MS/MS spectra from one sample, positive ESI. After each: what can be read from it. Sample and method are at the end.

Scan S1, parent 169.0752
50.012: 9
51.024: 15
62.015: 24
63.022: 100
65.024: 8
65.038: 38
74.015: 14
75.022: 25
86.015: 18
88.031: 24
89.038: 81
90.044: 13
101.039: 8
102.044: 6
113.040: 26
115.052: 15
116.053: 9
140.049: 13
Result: [M+H]+ of C11H8N2; best candidate, uncertain: Norharman, c1ccc2c(c1)[nH]c1cnccc12. Eluted at 1.1 min.
Peak assignments: 51.024 = C4H3+; 63.022 = C5H3+; 65.038 = C5H5+; 89.038 = C7H5+ (C4H4N2 lost); 101.039 = C8H5+ (C3H4N2 lost); 115.052 = C9H7+ (C2H2N2 lost); 140.049 = C10H6N+ (CH3N lost)
Candidates for C11H8N2 [M+H]+, with the chance of each: 53% Norharman, c1ccc2c(c1)[nH]c1cnccc12; 4% C1=Cc2c[nH]c3cccc(c23)C=N1; 43% none of these

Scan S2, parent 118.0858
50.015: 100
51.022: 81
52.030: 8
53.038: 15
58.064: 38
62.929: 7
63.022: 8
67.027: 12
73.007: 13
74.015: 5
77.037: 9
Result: Best ion formula, uncertain: C5H12NO2+. Eluted at 1.1 min.
Peak assignments: 51.022 = C4H3+ (CH9NO2 lost); 53.038 = C4H5+ (CH7NO2 lost); 58.064 = C3H8N+ (C2H4O2 lost)

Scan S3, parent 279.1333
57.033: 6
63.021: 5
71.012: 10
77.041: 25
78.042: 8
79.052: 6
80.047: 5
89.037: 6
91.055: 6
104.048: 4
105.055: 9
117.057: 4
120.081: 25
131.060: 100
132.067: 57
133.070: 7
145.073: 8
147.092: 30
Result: [M+H]+ of C14H18N2O4, probably alpha-ribazole, Cc1cc2ncn(C3OC(CO)C(O)C3O)c2cc1C. Class: Nucleoside and nucleotide analogues. Eluted at 0.9 min.
Peak assignments: 57.033 = C3H5O+; 71.012 = C3H3O2+; 89.037 = C7H5+; 91.055 = C7H7+; 104.048 = C7H6N+; 105.055 = C4H9O3+; 120.081 = C8H10N+; 131.060 = C8H7N2+; 147.092 = C9H11N2+
Candidates for C14H18N2O4 [M+H]+, with the chance of each: 76% alpha-ribazole, Cc1cc2ncn(C3OC(CO)C(O)C3O)c2cc1C; 4% 2-(5,6-dimethylbenzimidazol-1-yl)oxane-3,4,5-triol, Cc1cc2ncn(C3OCC(O)C(O)C3O)c2cc1C; 20% none of these

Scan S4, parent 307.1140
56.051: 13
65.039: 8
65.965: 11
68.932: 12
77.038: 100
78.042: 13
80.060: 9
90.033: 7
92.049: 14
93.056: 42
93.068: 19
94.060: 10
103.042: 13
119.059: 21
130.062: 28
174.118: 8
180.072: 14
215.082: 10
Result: Fragments with one fitting formula: 65.039 C5H5+, 56.051 C3H6N+. Formula: undetermined. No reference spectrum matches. Eluted at 1.2 min.

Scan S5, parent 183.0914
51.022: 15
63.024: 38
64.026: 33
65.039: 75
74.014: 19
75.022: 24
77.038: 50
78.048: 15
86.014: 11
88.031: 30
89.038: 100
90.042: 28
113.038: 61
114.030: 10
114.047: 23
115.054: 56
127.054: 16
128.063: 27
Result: [M+H]+ of C12H10N2; best candidate, uncertain: Harman, Cc1nccc2c1[nH]c1ccccc12. Eluted at 1.1 min.
Peak assignments: 51.022 = C4H3+; 63.024 = C5H3+; 65.039 = C5H5+; 77.038 = C6H5+; 89.038 = C7H5+ (C5H6N2 lost); 113.038 = C9H5+ (C3H6N2 lost); 115.054 = C9H7+ (C3H4N2 lost); 127.054 = C10H7+ (C2H4N2 lost)
Candidates for C12H10N2 [M+H]+, with the chance of each: 53% Harman, Cc1nccc2c1[nH]c1ccccc12; 3% Marinoquinoline A, Cc1nc2ccccc2c2cc[nH]c12; 44% none of these

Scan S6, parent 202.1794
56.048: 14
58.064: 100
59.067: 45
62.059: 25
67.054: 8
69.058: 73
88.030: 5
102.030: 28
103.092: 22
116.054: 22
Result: Likely formula C11H23NO2 ([M+H]+, ion C11H24NO2+). Eluted at 0.3 min.
Peak assignments: 56.048 = C3H6N+; 58.064 = C3H8N+; 62.059 = C2H8NO+; 67.054 = C5H7+
Candidates for C11H23NO2 [M+H]+, with the chance of each: 14% 4-Hydroxy-1-(2-hydroxyethyl)-2,2,6,6-tetramethylpiperidine, CC1(C)CC(O)CC(C)(C)N1CCO; 86% none of these

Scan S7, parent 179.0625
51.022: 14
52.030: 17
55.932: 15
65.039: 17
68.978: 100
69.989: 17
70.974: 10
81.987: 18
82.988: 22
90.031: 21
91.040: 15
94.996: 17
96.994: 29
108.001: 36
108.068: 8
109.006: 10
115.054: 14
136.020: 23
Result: Likely formula C9H10N2S ([M+H]+, ion C9H11N2S+). A better scan would help confirm this. Eluted at 1.3 min.
Peak assignments: 51.022 = C4H3+; 65.039 = C5H5+; 68.978 = C3HS+; 115.054 = C9H7+ (H4N2S lost); 136.020 = C7H6NS+ (C2H5N lost)

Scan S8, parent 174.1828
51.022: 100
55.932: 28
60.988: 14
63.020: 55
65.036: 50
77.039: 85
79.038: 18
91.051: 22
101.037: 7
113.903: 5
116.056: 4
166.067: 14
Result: Best ion formula, uncertain: C10H24NO+. A better scan would help confirm this. Much of the strong signal is not assigned to this ion. Eluted at 1.4 min.

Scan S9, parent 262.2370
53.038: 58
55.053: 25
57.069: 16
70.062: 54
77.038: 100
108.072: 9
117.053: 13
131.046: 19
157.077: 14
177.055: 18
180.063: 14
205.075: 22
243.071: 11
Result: Best ion formula, uncertain: C14H32NO3+. A better scan would help confirm this. Eluted at 1.4 min.
Peak assignments: 53.038 = C4H5+; 55.053 = C4H7+; 57.069 = C4H9+; 77.038 = C6H5+; 117.053 = C5H9O3+

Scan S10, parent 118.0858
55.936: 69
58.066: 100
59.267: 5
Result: Ion formula C5H12NO2+; adduct and structure open. Class: Carboxylic acids and derivatives. Eluted at 0.4 min.
Peak assignments: 58.066 = C3H8N+ (C2H4O2 lost)

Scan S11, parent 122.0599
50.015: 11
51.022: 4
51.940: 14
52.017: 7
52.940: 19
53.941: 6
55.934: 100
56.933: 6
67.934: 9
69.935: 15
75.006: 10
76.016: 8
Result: Best ion formula, uncertain: C7H8NO+. Much of the strong signal is not assigned to this ion. Eluted at 0.5 min.

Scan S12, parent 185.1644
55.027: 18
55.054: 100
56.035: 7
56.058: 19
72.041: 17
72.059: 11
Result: Best ion formula, uncertain: C10H21N2O+. Eluted at 1.1 min.
Peak assignments: 55.054 = C4H7+

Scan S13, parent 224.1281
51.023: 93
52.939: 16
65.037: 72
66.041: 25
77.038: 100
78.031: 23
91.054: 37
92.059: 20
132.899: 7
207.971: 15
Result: Ion formula C12H18NO3+; adduct and structure open. A better scan would help confirm this. Eluted at 0.2 min.
Peak assignments: 51.023 = C4H3+; 65.037 = C5H5+; 77.038 = C6H5+; 91.054 = C7H7+

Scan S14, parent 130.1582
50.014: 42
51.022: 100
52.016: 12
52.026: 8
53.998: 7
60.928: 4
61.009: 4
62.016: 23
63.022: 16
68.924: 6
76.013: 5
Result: Ion formula C8H20N+; adduct and structure open. Eluted at 0.9 min.

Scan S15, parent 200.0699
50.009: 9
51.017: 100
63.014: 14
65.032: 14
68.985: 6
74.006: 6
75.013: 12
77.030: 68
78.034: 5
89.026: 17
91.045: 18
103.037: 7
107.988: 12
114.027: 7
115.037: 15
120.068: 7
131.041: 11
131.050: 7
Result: Best ion formula, uncertain: C12H10NO2+. Another ion of the same compound would help confirm this. Much of the strong signal is not assigned to this ion. Eluted at 1.3 min.

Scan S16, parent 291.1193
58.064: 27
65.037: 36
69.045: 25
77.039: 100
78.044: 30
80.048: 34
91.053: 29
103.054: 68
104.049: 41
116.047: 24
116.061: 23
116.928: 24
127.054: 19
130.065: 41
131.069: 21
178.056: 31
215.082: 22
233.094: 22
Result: Fragments with one fitting formula: 130.065 C9H8N+, 127.054 C10H7+, 103.054 C8H7+, 77.039 C6H5+, 69.045 C3H5N2+, 58.064 C3H8N+. Formula: undetermined. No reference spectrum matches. Eluted at 1.3 min.

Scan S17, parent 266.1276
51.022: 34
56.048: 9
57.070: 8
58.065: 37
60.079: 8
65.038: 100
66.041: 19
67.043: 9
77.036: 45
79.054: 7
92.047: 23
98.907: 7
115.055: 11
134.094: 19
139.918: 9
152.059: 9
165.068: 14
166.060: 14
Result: Likely formula C16H15N3O ([M+H]+, ion C16H16N3O+). A better scan would help confirm this. Eluted at 1.2 min.
Peak assignments: 51.022 = C4H3+; 57.070 = C4H9+; 58.065 = C3H8N+; 65.038 = C5H5+; 79.054 = C6H7+; 115.055 = C9H7+; 165.068 = C13H9+

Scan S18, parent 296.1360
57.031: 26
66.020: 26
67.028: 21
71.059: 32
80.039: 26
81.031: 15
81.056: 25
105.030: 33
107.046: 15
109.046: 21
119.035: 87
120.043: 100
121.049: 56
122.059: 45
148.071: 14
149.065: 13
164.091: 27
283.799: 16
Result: [M+H]+ of C12H17N5O4, probably N6,N6-Dimethyladenosine, CN(C)c1ncnc2c1ncn2C1OC(CO)C(O)C1O. Eluted at 0.7 min.
Peak assignments: 67.028 = C3H3N2+; 71.059 = C3H7N2+; 105.030 = C2H5N2O3+; 107.046 = C2H7N2O3+; 122.059 = C7H8NO+; 148.071 = C4H10N3O3+
Candidates for C12H17N5O4 [M+H]+, with the chance of each: 71% N6,N6-Dimethyladenosine, CN(C)c1ncnc2c1ncn2C1OC(CO)C(O)C1O; 29% none of these

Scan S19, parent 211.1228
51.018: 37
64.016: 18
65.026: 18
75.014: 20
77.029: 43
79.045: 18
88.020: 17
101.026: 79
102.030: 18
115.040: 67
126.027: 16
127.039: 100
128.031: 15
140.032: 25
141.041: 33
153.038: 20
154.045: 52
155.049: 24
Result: Best ion formula, uncertain: C14H15N2+. A better scan would help confirm this. Much of the strong signal is not assigned to this ion. Eluted at 1.3 min.

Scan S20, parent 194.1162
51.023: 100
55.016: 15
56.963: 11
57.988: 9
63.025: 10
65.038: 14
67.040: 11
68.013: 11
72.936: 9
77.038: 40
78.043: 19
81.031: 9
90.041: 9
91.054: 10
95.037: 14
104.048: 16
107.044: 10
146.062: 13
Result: Likely formula C11H15NO2 ([M+H]+, ion C11H16NO2+). Eluted at 0.5 min.
Peak assignments: 51.023 = C4H3+; 55.016 = C3H3O+; 65.038 = C5H5+; 68.013 = C3H2NO+; 77.038 = C6H5+; 91.054 = C7H7+; 104.048 = C7H6N+ (C4H10O2 lost)

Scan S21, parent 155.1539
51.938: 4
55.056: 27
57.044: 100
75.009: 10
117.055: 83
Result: Likely formula C9H18N2 ([M+H]+, ion C9H19N2+). Much of the strong signal is not assigned to this ion. Eluted at 1.0 min.

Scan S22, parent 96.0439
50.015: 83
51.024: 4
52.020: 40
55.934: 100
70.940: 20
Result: Likely formula C5H5NO ([M+H]+, ion C5H6NO+). Eluted at 0.4 min.
Peak assignments: 51.024 = C4H3+ (CH3NO lost); 52.020 = C3H2N+ (C2H4O lost)
Candidates for C5H5NO [M+H]+, with the chance of each: 44% 2-Pyridone, O=c1cccc[nH]1; 17% pyran-4-imine, N=c1ccocc1; 7% 3-hydroxypyridine, Oc1cccnc1; 7% 4-Pyridinol, O=c1cc[nH]cc1; 25% none of these

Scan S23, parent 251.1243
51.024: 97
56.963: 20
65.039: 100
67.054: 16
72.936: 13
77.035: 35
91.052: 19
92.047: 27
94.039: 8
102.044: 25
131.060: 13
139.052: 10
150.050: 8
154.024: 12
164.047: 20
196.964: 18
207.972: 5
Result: Fragments with one fitting formula: 65.039 C5H5+, 51.024 C4H3+. Formula: undetermined. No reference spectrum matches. Eluted at 1.0 min.

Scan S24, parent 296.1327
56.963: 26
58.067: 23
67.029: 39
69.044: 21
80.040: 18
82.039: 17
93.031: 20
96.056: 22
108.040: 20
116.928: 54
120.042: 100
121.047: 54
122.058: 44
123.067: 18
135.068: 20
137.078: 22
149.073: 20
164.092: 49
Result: [M+H]+ of C12H17N5O4, probably N6,N6-Dimethyladenosine, CN(C)c1ncnc2c1ncn2C1OC(CO)C(O)C1O. Eluted at 0.7 min.
Peak assignments: 67.029 = C3H3N2+; 69.044 = C3H5N2+; 82.039 = C3H4N3+; 96.056 = C4H6N3+; 123.067 = C5H7N4+; 164.092 = C7H10N5+
Candidates for C12H17N5O4 [M+H]+, with the chance of each: 79% N6,N6-Dimethyladenosine, CN(C)c1ncnc2c1ncn2C1OC(CO)C(O)C1O; 21% none of these

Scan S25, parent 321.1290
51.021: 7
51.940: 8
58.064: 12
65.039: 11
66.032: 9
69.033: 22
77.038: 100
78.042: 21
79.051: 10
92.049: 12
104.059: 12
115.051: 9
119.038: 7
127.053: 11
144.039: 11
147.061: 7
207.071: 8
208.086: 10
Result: Fragments with one fitting formula: 65.039 C5H5+, 58.064 C3H8N+. Formula: undetermined. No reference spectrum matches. Eluted at 1.3 min.

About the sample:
Organism: Antarctic bacteria
Instrument: Agilent QTOF
Treatment: lipopolysaccharide (LPS)
Medium: ISP4
Dataset: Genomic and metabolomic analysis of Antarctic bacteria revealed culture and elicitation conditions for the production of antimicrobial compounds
Tags: Metabolome, Antarctic, Bacteria
MassIVE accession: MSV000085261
